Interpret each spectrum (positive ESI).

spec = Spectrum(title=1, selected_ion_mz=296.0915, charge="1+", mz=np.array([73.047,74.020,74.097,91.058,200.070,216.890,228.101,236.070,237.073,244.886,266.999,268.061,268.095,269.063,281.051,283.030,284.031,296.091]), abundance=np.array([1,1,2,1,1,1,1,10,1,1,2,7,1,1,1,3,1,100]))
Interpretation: C17H14NO4+; most likely C17H13NO4 as [M+H]+. No structure assigned. Retention time: 1.2 min.

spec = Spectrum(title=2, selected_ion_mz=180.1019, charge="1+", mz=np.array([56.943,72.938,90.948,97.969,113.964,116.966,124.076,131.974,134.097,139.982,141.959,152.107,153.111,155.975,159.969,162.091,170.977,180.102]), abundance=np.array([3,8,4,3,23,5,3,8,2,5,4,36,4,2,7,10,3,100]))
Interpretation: C10H14NO2+; most likely C10H13NO2 as [M+H]+. No structure assigned. Retention time: 1.3 min.

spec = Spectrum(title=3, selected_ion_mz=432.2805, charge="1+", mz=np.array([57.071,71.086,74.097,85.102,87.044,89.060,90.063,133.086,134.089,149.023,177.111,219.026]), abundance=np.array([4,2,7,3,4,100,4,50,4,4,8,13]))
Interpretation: Likely Nonaethylene glycol, OCCOCCOCCOCCOCCOCCOCCOCCOCCO (C18H38O10, [M+NH4]+). Class: Organooxygen compounds. Confidence 0.85. Retention time: 1.5 min.
Ranked candidates for C18H38O10 [M+NH4]+: Nonaethylene glycol, OCCOCCOCCOCCOCCOCCOCCOCCOCCO: 0.85; none of these: 0.15
Assigned peaks: m/z 87.044 C4H7O2+; m/z 89.060 C4H9O2+ from *CCOCCO; m/z 133.086 C6H13O3+ from *CCOCCOCCO

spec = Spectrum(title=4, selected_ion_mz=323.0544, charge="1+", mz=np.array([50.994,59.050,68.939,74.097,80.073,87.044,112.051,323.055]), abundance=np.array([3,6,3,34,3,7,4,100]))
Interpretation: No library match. No formula scored well. By mass alone: 112.051 C4H6N3O+, 87.044 C4H7O2+, 59.050 C3H7O+. Retention time: 1.6 min.

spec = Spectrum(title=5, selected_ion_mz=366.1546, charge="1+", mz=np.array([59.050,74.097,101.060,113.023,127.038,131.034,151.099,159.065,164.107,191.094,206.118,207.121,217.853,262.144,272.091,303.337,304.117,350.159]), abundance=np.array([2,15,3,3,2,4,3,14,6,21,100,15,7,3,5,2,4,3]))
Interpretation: Tentative composition C18H24NO7+. Confidence 0.59. Retention time: 1.4 min.
Assigned peaks: m/z 74.097 C4H12N+; m/z 131.034 C5H7O4+; m/z 159.065 C7H11O4+; m/z 164.107 C10H14NO+; m/z 191.094 C11H13NO2+•; m/z 206.118 C12H16NO2+

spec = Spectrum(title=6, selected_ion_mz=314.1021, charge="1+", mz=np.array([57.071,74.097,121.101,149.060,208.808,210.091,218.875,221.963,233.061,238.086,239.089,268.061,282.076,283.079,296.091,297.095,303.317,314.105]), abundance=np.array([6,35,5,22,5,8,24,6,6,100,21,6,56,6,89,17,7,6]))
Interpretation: C17H16NO5+; most likely C17H15NO5 as [M+H]+. No structure assigned. Retention time: 1.2 min.

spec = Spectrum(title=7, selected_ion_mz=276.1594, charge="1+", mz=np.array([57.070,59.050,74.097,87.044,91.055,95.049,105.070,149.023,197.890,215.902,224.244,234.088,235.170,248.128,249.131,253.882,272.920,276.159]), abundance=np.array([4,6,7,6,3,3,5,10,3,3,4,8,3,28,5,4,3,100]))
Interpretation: C16H22NO3+; most likely C16H21NO3 as [M+H]+. No structure assigned. Confidence 0.84. Retention time: 1.3 min.
Assigned peaks: m/z 57.070 C4H9+; m/z 59.050 C3H7O+; m/z 74.097 C4H12N+; m/z 87.044 C4H7O2+; m/z 91.055 C7H7+; m/z 95.049 C6H7O+; m/z 105.070 C8H9+; m/z 149.023 C8H5O3+; m/z 248.128 C14H18NO3+ loss of C2H4; m/z 276.159 C16H22NO3+ (precursor)

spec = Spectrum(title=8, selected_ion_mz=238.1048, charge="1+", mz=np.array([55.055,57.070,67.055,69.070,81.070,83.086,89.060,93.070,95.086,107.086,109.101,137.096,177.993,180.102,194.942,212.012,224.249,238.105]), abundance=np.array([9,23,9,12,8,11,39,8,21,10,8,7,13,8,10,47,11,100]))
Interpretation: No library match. No formula scored well. By mass alone: 137.096 C9H13O+, 109.101 C8H13+, 107.086 C8H11+, 95.086 C7H11+, 93.070 C7H9+, 89.060 C4H9O2+, 83.086 C6H11+, 81.070 C6H9+, 69.070 C5H9+, 67.055 C5H7+, 57.070 C4H9+, 55.055 C4H7+. Retention time: 1.3 min.

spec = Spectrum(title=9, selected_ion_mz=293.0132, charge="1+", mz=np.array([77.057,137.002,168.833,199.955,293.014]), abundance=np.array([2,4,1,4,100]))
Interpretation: Ion formula C9H10N4NaO2S2+; adduct and structure open. Another ion of the same compound would help confirm this. Retention time: 1.7 min.

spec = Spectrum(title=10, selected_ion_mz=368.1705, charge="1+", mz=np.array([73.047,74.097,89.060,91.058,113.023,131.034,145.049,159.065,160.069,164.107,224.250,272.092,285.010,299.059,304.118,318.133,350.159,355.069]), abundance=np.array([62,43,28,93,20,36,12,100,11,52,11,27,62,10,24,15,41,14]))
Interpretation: Tentative composition C18H26NO7+. Confidence 0.60. Retention time: 1.4 min.
Assigned peaks: m/z 74.097 C4H12N+; m/z 89.060 C4H9O2+; m/z 113.023 C5H5O3+; m/z 131.034 C5H7O4+; m/z 145.049 C6H9O4+; m/z 159.065 C7H11O4+; m/z 164.107 C10H14NO+; m/z 272.092 C15H14NO4+ loss of C3H12O3; m/z 304.118 C16H18NO5+ loss of C2H8O2

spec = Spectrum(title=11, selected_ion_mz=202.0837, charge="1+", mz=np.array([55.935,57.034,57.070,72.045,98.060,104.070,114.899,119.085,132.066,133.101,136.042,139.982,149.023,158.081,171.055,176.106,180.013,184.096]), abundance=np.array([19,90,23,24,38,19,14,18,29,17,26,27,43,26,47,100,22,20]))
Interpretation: Ion formula C10H13NNaO2+; adduct and structure open. Another ion of the same compound would help confirm this. Retention time: 1.4 min.

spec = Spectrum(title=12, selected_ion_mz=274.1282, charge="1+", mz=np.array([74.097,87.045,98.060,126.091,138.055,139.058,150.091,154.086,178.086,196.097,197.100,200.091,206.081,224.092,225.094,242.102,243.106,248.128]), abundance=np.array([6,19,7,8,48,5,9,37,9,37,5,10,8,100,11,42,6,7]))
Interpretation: C12H20NO6+; most likely C12H19NO6 as [M+H]+. No structure assigned. Class: Carboxylic acids and derivatives. Confidence 0.86. Retention time: 1.3 min.
Assigned peaks: m/z 74.097 C4H12N+; m/z 87.045 C4H7O2+; m/z 98.060 C5H8NO+; m/z 126.091 C7H12NO+; m/z 138.055 C7H8NO2+; m/z 150.091 C9H12NO+; m/z 154.086 C8H12NO2+; m/z 178.086 C10H12NO2+ loss of C2H8O4; m/z 196.097 C10H14NO3+ loss of C2H6O3; m/z 200.091 C9H14NO4+ loss of C3H6O2; m/z 206.081 C11H12NO3+ loss of CH8O3; m/z 224.092 C11H14NO4+ loss of CH6O2

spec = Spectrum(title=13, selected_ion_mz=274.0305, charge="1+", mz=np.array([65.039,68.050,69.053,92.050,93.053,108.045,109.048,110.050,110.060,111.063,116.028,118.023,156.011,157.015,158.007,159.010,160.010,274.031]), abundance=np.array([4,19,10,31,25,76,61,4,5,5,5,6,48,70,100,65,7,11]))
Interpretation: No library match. No formula scored well. By mass alone: 108.045 C6H6NO+, 68.050 C4H6N+. Retention time: 1.7 min.

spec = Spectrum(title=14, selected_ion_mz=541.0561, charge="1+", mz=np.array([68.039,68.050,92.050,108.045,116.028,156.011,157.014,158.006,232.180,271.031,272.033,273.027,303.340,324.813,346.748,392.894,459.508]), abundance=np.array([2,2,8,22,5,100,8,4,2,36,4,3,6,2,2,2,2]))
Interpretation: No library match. No formula scored well. By mass alone: 108.045 C6H6NO+, 92.050 C6H6N+. Retention time: 1.7 min.

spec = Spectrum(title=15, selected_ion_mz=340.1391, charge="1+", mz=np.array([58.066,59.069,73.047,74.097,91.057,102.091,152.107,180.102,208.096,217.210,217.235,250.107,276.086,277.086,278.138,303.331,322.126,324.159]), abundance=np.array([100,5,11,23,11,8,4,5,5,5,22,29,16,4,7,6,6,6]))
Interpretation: C16H22NO7+; most likely C16H21NO7 as [M+H]+. No structure assigned. Confidence 0.75. Retention time: 1.8 min.
Assigned peaks: m/z 58.066 C3H8N+; m/z 74.097 C4H12N+; m/z 102.091 C5H12NO+; m/z 152.107 C9H14NO+; m/z 180.102 C10H14NO2+; m/z 250.107 C13H16NO4+ loss of C3H6O3

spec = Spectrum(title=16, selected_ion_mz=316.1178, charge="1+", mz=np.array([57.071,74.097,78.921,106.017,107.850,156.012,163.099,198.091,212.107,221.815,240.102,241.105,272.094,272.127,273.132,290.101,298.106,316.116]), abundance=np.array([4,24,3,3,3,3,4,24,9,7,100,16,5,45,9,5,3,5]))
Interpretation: Tentative composition C17H18NO5+. Confidence 0.52. Retention time: 1.4 min.
Assigned peaks: m/z 198.091 C13H12NO+; m/z 212.107 C14H14NO+; m/z 240.102 C15H14NO2+ loss of C2H4O3; m/z 316.116 C17H18NO5+ (precursor)

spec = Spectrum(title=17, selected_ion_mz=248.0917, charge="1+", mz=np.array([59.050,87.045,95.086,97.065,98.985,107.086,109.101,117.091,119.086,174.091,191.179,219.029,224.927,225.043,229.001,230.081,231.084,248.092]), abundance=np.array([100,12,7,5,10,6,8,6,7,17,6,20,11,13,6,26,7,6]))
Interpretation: C13H14NO4+; most likely C13H13NO4 as [M+H]+. No structure assigned. Confidence 0.72. Retention time: 1.8 min.
Assigned peaks: m/z 59.050 C3H7O+; m/z 87.045 C4H7O2+; m/z 95.086 C7H11+; m/z 97.065 C6H9O+; m/z 107.086 C8H11+; m/z 119.086 C9H11+; m/z 174.091 C11H12NO+ loss of C2H2O3; m/z 248.092 C13H14NO4+ (precursor)

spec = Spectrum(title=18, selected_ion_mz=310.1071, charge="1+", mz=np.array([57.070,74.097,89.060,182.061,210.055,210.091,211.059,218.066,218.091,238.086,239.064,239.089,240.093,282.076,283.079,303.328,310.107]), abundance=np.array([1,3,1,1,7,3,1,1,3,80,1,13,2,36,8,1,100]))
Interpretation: Tentative composition C18H16NO4+. Confidence 0.58. Retention time: 1.5 min.
Assigned peaks: m/z 210.055 C13H8NO2+; m/z 238.086 C15H12NO2+ loss of C3H4O2; m/z 282.076 C16H12NO4+ loss of C2H4; m/z 310.107 C18H16NO4+ (precursor)

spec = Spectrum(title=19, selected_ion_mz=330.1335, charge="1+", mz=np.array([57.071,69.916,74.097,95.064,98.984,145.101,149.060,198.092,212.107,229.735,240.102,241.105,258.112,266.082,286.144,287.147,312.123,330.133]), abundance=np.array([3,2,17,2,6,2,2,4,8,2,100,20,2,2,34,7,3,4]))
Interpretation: C18H20NO5+; most likely C18H19NO5 as [M+H]+. No structure assigned. Confidence 0.72. Retention time: 1.6 min.
Assigned peaks: m/z 74.097 C4H12N+; m/z 212.107 C14H14NO+; m/z 240.102 C15H14NO2+ loss of C3H6O3; m/z 286.144 C17H20NO3+ loss of CO2; m/z 330.133 C18H20NO5+ (precursor)

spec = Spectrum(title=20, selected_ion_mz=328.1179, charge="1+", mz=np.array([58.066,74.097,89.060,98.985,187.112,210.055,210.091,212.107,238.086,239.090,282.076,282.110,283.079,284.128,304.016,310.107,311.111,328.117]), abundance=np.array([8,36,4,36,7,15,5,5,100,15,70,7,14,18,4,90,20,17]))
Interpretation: C18H18NO5+; most likely C18H17NO5 as [M+H]+. No structure assigned. Retention time: 1.4 min.

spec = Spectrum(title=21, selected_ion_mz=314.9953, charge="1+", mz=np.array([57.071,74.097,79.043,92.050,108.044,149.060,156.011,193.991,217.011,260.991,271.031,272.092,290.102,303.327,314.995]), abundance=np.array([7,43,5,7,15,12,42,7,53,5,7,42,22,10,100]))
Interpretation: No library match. No formula scored well. By mass alone: 108.044 C6H6NO+, 92.050 C6H6N+, 74.097 C4H12N+. Retention time: 1.7 min.

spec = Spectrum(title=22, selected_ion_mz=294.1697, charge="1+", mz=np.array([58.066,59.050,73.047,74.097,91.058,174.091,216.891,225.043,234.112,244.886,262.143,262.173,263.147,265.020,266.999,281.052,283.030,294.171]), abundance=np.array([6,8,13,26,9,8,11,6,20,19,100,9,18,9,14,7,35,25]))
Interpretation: Tentative composition C16H24NO4+. Retention time: 1.6 min.

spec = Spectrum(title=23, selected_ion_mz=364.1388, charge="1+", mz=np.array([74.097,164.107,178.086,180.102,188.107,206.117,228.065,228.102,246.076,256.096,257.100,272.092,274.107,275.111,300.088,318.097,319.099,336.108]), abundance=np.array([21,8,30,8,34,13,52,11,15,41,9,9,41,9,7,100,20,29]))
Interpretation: C18H22NO7+; most likely C18H21NO7 as [M+H]+. No structure assigned. Confidence 0.93. Retention time: 1.5 min.
Assigned peaks: m/z 74.097 C4H12N+; m/z 164.107 C10H14NO+; m/z 178.086 C10H12NO2+; m/z 180.102 C10H14NO2+; m/z 188.107 C12H14NO+; m/z 206.117 C12H16NO2+; m/z 228.065 C13H10NO3+; m/z 228.102 C14H14NO2+; m/z 246.076 C13H12NO4+; m/z 272.092 C15H14NO4+ loss of C3H8O3; m/z 274.107 C15H16NO4+ loss of C3H6O3; m/z 300.088 C16H14NO5+ loss of C2H8O2

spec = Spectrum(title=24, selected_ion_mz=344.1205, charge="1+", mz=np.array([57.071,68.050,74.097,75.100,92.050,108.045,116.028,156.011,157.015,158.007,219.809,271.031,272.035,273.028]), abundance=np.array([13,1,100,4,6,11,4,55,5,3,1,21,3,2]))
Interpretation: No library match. No formula scored well. By mass alone: 108.045 C6H6NO+, 92.050 C6H6N+, 74.097 C4H12N+. Retention time: 1.7 min.

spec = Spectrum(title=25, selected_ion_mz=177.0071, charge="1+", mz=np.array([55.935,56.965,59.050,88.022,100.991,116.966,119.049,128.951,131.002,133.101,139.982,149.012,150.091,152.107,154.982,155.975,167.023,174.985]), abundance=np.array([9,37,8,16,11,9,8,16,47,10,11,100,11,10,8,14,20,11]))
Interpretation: Likely calcium adduct ion: CaC4H9O5+. A better scan would help confirm this. Confidence 0.85. Retention time: 1.8 min.

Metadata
Mass spectrometer: Q Exactive HF
Study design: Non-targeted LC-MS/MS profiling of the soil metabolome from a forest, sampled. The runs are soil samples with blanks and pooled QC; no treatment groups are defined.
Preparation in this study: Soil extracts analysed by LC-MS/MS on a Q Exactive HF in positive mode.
This injection: run type: pooled QC
Dataset: Tuebingen Forest Soil Meta-Metabolome
Keywords: Soil, Meta-Metabolome
Accession: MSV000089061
